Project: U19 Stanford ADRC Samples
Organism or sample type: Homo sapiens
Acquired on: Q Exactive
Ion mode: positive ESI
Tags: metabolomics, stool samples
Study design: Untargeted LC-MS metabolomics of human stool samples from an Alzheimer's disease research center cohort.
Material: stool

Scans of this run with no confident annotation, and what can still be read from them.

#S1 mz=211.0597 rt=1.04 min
149.0598 (1.000) C9H9O2+ (CH2O3 lost); 148.1122 (0.860); 175.1232 (0.675); 151.0391 (0.597) C8H7O3+ (C2H4O2 lost); 137.0600 (0.486) C8H9O2+ (C2H2O3 lost);
105.0336 (0.473) C7H5O+; 166.0864 (0.427); 211.0610 (0.361) C10H11O5+ (precursor); 193.0500 (0.339) C10H9O4+ (H2O lost); 165.0548 (0.330) C9H9O3+ (CH2O2 lost);
95.0128 (0.300) C5H3O2+; 96.0444 (0.241); 125.0598 (0.223) C7H9O2+ (C3H2O3 lost); 124.0759 (0.218); 125.0236 (0.203) C6H5O3+ (C4H6O2 lost);
87.0442 (0.195) C4H7O2+; 164.0703 (0.187); 178.0499 (0.184); 123.0445 (0.166) C7H7O2+ (C3H4O3 lost); 194.0820 (0.157);
135.0446 (0.148) C8H7O2+ (C2H4O3 lost); 167.0706 (0.147) C9H11O3+ (CO2 lost); 192.1026 (0.144); 150.0635 (0.112); 95.0493 (0.112) C6H7O+;
153.0550 (0.109) C8H9O3+ (C2H2O2 lost); 107.0495 (0.108) C7H7O+; 89.0600 (0.106); 176.1269 (0.105); 183.0657 (0.105) C9H11O4+ (CO lost);
123.0808 (0.104) C8H11O+ (C2O4 lost); 194.0931 (0.101); 196.0614 (0.100); 81.0338 (0.097) C5H5O+; 97.0285 (0.088) C5H5O2+;
109.0650 (0.087) C7H9O+
Annotation?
Best ion formula, uncertain: C10H11O5+. Confidence 0.68.

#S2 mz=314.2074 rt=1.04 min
116.0708 (1.000) C5H10NO2+; 72.0811 (0.550) C4H10N+; 171.1493 (0.455) C9H19N2O+; 149.0599 (0.207) C9H9O2+; 199.1446 (0.193) C10H19N2O2+;
70.0654 (0.136) C4H8N+; 117.0741 (0.048); 172.1527 (0.046); 148.1122 (0.044) C10H14N+; 84.0810 (0.032);
150.0631 (0.026); 73.0844 (0.023); 210.1490 (0.023); 173.1287 (0.022); 215.1392 (0.021);
105.0337 (0.021); 252.0854 (0.021); 86.0966 (0.020); 297.1133 (0.019); 81.0336 (0.017);
197.1286 (0.017); 309.7654 (0.017); 89.0600 (0.016); 233.9224 (0.016); 121.1016 (0.016);
136.0759 (0.016); 91.8913 (0.016); 103.0385 (0.014); 59.9359 (0.014); 55.0548 (0.013)
What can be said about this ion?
Tentatively Val-Val-Pro, CC(C)C(N)C(=O)NC(C(=O)N1CCCC1C(=O)O)C(C)C or a related isomer (C15H27N3O4, [M+H]+). Likely class: Carboxylic acids and derivatives. Confidence 0.60.
Candidates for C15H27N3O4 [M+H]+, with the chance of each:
  0.60 Val-Val-Pro, CC(C)C(N)C(=O)NC(C(=O)N1CCCC1C(=O)O)C(C)C
  0.40 none of these

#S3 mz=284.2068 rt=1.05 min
239.1490 (1.000) C10H23O6+ (C2H7N lost); 89.0598 (0.650) C4H9O2+; 133.0862 (0.598) C6H13O3+; 240.1524 (0.133); 70.0654 (0.107);
177.1126 (0.106); 116.0708 (0.089); 127.0868 (0.076); 134.0899 (0.062); 160.0761 (0.062);
173.0926 (0.062); 151.0971 (0.051) C6H15O4+; 73.0288 (0.048) C3H5O2+; 86.0967 (0.045); 143.0707 (0.042) C7H11O3+;
188.0713 (0.038); 140.0713 (0.038); 87.0442 (0.036); 195.1232 (0.036); 124.0759 (0.035);
267.1348 (0.035); 81.0338 (0.034); 155.0819 (0.033); 147.0114 (0.032); 90.0633 (0.032);
84.0810 (0.028); 205.0978 (0.025); 126.0554 (0.025); 238.1076 (0.024); 223.0973 (0.022);
91.8927 (0.021); 266.1385 (0.020); 72.0810 (0.020); 236.8107 (0.020); 103.0394 (0.020);
97.0796 (0.019)
Best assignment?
Tentatively 3,6,9,12,15-Pentaoxaheptadecan-1-ol, CCOCCOCCOCCOCCOCCO (C12H26O6, [M+NH4]+). Confidence 0.52.
Candidates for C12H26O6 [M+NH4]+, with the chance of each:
  0.52 3,6,9,12,15-Pentaoxaheptadecan-1-ol, CCOCCOCCOCCOCCOCCO
  0.48 none of these

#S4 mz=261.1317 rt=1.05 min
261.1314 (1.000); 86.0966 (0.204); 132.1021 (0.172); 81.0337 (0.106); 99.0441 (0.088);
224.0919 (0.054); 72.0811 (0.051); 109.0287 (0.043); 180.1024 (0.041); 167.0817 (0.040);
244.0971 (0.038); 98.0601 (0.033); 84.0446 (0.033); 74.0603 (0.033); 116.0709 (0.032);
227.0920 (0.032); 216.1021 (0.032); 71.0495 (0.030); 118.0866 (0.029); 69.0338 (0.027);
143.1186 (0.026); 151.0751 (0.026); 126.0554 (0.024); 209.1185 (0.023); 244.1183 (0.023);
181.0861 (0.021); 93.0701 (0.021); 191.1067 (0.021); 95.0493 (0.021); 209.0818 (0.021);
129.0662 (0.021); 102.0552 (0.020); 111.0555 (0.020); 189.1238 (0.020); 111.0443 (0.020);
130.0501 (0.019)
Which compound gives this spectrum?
Small ions: 167.0817 C8H11N2O2+, 143.1186 C7H15N2O+, 132.1021 C6H14NO2+, 129.0662 C5H9N2O2+, 126.0554 C6H8NO2+, 118.0866 C5H12NO2+, 116.0709 C5H10NO2+, 111.0555 C5H7N2O+, 111.0443 C6H7O2+, 102.0552 C4H8NO2+, 99.0441 C5H7O2+, 98.0601 C5H8NO+, 95.0493 C6H7O+, 93.0701 C7H9+, 86.0966 C5H12N+, 84.0446 C4H6NO+, 81.0337 C5H5O+, 74.0603 C3H8NO+, 72.0811 C4H10N+, 71.0495 C4H7O+, 69.0338 C4H5O+. No confident formula. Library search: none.

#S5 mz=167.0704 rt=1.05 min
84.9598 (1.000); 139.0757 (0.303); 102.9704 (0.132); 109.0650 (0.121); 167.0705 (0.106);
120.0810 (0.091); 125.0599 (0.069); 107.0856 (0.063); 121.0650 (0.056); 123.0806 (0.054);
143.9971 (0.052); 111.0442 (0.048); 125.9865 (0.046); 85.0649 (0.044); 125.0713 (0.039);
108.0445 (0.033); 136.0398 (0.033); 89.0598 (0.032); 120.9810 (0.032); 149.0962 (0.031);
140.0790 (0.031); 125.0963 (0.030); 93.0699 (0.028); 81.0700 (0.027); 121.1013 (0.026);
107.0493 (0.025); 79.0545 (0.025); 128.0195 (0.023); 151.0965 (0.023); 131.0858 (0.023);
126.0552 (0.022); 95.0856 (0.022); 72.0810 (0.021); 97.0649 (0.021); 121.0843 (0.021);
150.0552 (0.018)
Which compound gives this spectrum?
Likely formula C9H10O3 ([M+H]+, ion C9H11O3+). Much of the strong signal is not assigned to this ion.

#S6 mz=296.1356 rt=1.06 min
164.0932 (1.000) C7H10N5+; 296.1351 (0.237) C12H18N5O4+ (precursor); 153.0659 (0.106) C7H9N2O2+; 165.0964 (0.072); 120.0810 (0.058) C8H10N+;
72.0811 (0.054) C4H10N+; 252.1344 (0.048); 70.0655 (0.041) C4H8N+; 84.0809 (0.032); 141.1025 (0.030);
143.0706 (0.025); 84.0445 (0.022); 85.0285 (0.022); 57.0340 (0.021); 87.0441 (0.021);
165.0905 (0.020); 110.0600 (0.017); 81.0337 (0.017); 73.0287 (0.016); 170.0817 (0.014);
117.0548 (0.013); 192.1135 (0.012); 154.1230 (0.012); 113.0599 (0.012); 250.1432 (0.011);
250.1064 (0.011); 251.1024 (0.011); 55.0183 (0.011); 97.0284 (0.011); 122.0715 (0.011);
111.0443 (0.010); 127.0393 (0.010); 237.7349 (0.010); 86.0965 (0.010); 185.0813 (0.010);
252.1229 (0.010)
Which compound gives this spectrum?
Tentatively n6-ethyladenosine, CCNc1ncnc2c1ncn2C1OC(CO)C(O)C1O or a related isomer (C12H17N5O4, [M+H]+). Confidence 0.63.
Candidates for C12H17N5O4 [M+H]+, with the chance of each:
  0.16 N6,N6-Dimethyladenosine, CN(C)c1ncnc2c1ncn2C1OC(CO)C(O)C1O
  0.03 n6-ethyladenosine, CCNc1ncnc2c1ncn2C1OC(CO)C(O)C1O
  0.81 none of these

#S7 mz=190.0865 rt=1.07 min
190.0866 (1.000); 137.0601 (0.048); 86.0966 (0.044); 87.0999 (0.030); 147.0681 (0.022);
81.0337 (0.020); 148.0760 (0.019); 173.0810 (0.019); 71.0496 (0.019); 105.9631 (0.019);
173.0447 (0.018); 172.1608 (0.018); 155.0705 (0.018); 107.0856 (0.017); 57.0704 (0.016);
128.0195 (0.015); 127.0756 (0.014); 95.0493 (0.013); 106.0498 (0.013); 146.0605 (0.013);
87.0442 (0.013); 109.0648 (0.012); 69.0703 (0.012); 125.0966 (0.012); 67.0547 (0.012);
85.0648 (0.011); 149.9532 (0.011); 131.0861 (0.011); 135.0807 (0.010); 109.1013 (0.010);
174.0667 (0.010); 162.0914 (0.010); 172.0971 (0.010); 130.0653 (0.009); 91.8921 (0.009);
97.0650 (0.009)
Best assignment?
Best ion formula, uncertain: C11H12NO2+.

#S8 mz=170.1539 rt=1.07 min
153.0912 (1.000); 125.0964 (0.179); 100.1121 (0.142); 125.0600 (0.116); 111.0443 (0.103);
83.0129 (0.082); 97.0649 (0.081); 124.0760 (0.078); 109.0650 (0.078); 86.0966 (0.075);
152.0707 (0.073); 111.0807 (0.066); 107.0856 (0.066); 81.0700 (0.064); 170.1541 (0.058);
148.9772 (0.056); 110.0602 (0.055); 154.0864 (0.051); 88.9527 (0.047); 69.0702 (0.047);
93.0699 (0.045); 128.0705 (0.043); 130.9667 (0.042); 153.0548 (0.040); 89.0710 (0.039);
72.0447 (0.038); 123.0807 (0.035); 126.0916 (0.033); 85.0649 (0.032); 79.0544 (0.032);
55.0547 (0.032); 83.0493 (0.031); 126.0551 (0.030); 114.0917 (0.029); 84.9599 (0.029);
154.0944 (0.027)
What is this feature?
Likely formula C10H19NO ([M+H]+, ion C10H20NO+). Much of the strong signal is not assigned to this ion.

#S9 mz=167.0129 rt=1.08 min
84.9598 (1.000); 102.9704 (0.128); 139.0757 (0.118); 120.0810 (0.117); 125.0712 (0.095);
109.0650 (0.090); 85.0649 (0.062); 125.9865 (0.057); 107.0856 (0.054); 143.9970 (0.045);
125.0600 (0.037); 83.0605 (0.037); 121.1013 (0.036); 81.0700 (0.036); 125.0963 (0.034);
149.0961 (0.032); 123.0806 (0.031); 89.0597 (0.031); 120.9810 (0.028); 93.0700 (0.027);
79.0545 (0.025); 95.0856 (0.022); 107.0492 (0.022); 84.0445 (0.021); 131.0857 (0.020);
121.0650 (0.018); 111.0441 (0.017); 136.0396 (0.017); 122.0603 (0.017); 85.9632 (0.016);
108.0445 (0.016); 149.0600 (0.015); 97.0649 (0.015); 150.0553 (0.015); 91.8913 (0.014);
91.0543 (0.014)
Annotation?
Reads as calcium adduct ion (CaC5H7N2O2+). A better scan would help confirm this. Confidence 0.84.

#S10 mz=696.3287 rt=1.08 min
143.0706 (1.000) C7H11O3+; 97.0285 (0.453) C5H5O2+; 85.0285 (0.396) C4H5O2+; 163.0602 (0.317) C6H11O5+; 185.0813 (0.271) C9H13O4+;
113.0598 (0.270) C6H9O2+; 117.0548 (0.243) C5H9O3+; 203.0919 (0.165) C9H15O5+; 155.0705 (0.122) C8H11O3+; 99.0441 (0.109) C5H7O2+;
101.0598 (0.106) C5H9O2+; 127.0392 (0.086) C6H7O3+; 59.0496 (0.080) C3H7O+; 87.0442 (0.079) C4H7O2+; 144.0739 (0.077);
103.0390 (0.071) C4H7O3+; 111.0441 (0.059) C6H7O2+; 221.1017 (0.054) C9H17O6+; 69.0339 (0.054) C4H5O+; 81.0336 (0.052) C5H5O+;
167.0703 (0.049) C9H11O3+; 83.0495 (0.044) C5H7O+; 115.0394 (0.042) C5H7O3+; 163.0667 (0.041); 139.0755 (0.034);
161.0814 (0.031); 488.3910 (0.029); 109.0287 (0.029); 213.1958 (0.028); 118.0579 (0.028);
127.0756 (0.027); 669.1071 (0.027); 106.0379 (0.024); 417.0207 (0.023); 143.9721 (0.022);
50.0665 (0.017)
Identity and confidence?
Likely formula C27H50O19 ([M+NH4]+, ion C27H54NO19+). Confidence 0.79.

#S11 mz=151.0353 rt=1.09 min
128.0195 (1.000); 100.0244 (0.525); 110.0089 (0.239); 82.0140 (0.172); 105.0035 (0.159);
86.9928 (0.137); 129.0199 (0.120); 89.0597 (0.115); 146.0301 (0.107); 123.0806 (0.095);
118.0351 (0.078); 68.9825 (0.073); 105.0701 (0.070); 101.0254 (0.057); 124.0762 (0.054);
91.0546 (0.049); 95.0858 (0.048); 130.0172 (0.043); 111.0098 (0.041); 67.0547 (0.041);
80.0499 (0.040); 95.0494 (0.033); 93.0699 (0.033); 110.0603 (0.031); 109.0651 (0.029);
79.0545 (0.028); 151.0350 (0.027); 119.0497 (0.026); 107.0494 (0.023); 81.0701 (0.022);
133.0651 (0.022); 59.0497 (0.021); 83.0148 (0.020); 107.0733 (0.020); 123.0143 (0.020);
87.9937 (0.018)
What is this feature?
Reads as magnesium adduct ion (MgC5H7N2O2+). Confidence 0.79.

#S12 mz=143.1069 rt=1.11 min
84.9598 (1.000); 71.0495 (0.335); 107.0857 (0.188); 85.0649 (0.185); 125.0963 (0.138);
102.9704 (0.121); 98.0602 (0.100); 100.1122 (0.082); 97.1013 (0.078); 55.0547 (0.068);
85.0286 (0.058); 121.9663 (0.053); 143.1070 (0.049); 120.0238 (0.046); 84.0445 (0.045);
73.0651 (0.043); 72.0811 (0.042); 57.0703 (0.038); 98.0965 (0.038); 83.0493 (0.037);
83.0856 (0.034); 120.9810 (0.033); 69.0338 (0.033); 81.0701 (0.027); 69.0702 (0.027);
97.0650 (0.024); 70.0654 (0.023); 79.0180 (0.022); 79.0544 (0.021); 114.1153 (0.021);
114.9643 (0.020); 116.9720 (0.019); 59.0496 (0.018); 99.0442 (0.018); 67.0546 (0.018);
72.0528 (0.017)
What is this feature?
Likely formula C8H14O2 ([M+H]+, ion C8H15O2+). Much of the strong signal is not assigned to this ion.

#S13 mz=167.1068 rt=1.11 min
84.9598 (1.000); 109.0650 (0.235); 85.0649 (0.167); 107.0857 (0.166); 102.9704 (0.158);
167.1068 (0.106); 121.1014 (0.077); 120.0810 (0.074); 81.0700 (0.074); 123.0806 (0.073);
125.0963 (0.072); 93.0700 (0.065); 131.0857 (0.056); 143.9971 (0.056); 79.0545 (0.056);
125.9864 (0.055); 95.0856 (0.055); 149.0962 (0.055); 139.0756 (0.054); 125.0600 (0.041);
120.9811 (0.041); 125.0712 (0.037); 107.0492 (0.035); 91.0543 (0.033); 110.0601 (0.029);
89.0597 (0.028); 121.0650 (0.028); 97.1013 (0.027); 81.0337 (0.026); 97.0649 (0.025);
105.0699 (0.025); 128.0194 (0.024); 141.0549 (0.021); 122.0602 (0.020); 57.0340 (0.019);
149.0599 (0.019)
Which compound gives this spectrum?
Likely formula C10H14O2 ([M+H]+, ion C10H15O2+). Much of the strong signal is not assigned to this ion.

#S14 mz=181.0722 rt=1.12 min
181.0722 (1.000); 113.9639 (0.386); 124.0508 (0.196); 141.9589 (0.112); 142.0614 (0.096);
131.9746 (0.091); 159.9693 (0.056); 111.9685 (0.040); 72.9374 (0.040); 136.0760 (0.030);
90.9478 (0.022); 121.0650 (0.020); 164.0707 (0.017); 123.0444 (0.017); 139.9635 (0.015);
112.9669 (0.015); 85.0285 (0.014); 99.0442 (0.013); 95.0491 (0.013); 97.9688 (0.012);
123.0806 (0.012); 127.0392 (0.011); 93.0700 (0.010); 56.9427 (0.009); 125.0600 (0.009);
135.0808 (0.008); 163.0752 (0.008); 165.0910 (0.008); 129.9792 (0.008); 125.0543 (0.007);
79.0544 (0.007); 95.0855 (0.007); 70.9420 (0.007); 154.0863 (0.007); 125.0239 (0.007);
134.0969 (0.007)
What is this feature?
Composition C7H9N4O2+; not identified further.

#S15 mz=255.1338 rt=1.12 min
89.0598 (1.000) C4H9O2+; 239.1489 (0.684); 134.0967 (0.667) C9H12N+; 133.0862 (0.664) C6H13O3+; 160.0758 (0.590) C10H10NO+ (C2H9NO3 lost);
255.1340 (0.440) C12H19N2O4+ (precursor); 209.1287 (0.273) C11H17N2O2+ (CH2O2 lost); 192.1023 (0.245) C11H14NO2+ (CH5NO2 lost); 84.0809 (0.190) C5H10N+; 197.1289 (0.188) C10H17N2O2+ (C2H2O2 lost);
191.1180 (0.162) C11H15N2O+ (CH2O2 + H2O lost); 146.0966 (0.117) C10H12N+; 103.0391 (0.114) C4H7O3+; 87.0442 (0.101) C4H7O2+; 177.1125 (0.090) C8H17O4+ (C4H2N2 lost);
239.0849 (0.083); 151.0968 (0.082) C6H15O4+; 196.0609 (0.082) C9H10NO4+ (C3H9N lost); 210.1492 (0.081); 214.0715 (0.077);
70.0655 (0.067) C4H8N+; 135.1000 (0.066); 130.0866 (0.063) C6H12NO2+; 174.0915 (0.062) C11H12NO+ (CH7NO3 lost); 237.1234 (0.062) C12H17N2O3+ (H2O lost);
192.0658 (0.057) C10H10NO3+ (C2H9NO lost); 168.0657 (0.050) C8H10NO3+ (C4H9NO lost); 238.1078 (0.050) C12H16NO4+ (NH3 lost); 140.0710 (0.049) C7H10NO2+; 162.0912 (0.048) C10H12NO+ (C2H7NO3 lost);
173.1076 (0.044) C11H13N2+ (CH6O4 lost); 150.0553 (0.043) C8H8NO2+; 90.0632 (0.041); 126.0551 (0.040) C6H8NO2+; 210.0763 (0.040);
227.1756 (0.040)
What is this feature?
Likely formula C12H18N2O4 ([M+H]+, ion C12H19N2O4+). Confidence 0.80.

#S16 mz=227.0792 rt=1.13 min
116.0708 (1.000) C5H10NO2+; 86.0966 (0.539); 227.0788 (0.271) C11H12N2NaO2+ (precursor); 136.0761 (0.206) C8H10NO+ (C3H2NNaO lost); 182.0816 (0.130) C10H11N2Na+•;
164.0707 (0.113) C9H10NO2+ (C2H2NNa lost); 96.0057 (0.102) C2H3NNaO2+; 210.0528 (0.094) C11H9NNaO2+ (NH3 lost); 70.0655 (0.084) C4H8N+; 182.0578 (0.062) C10H9NNaO+ (CH3NO lost);
151.1119 (0.059); 123.0807 (0.056) C8H11O+; 209.1534 (0.050); 109.1013 (0.049); 99.0441 (0.041) C5H7O2+;
114.0916 (0.027); 133.1013 (0.026); 191.1428 (0.025); 95.0856 (0.023); 210.1119 (0.022);
93.0700 (0.021); 127.0756 (0.020); 125.0963 (0.020); 71.0496 (0.020); 209.0805 (0.019);
208.0970 (0.019); 149.0598 (0.019); 99.0805 (0.019); 95.0491 (0.017); 163.1116 (0.016);
181.1334 (0.016); 151.0753 (0.015); 149.0963 (0.015); 209.0918 (0.015); 127.1119 (0.015);
69.0703 (0.015)
Identity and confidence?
Tentatively Tryptophan, NC(Cc1c[nH]c2ccccc12)C(=O)O (C11H12N2O2, [M+Na]+). Confidence 0.56.
Candidates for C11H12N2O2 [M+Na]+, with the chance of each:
  0.56 Tryptophan, NC(Cc1c[nH]c2ccccc12)C(=O)O
  0.44 none of these
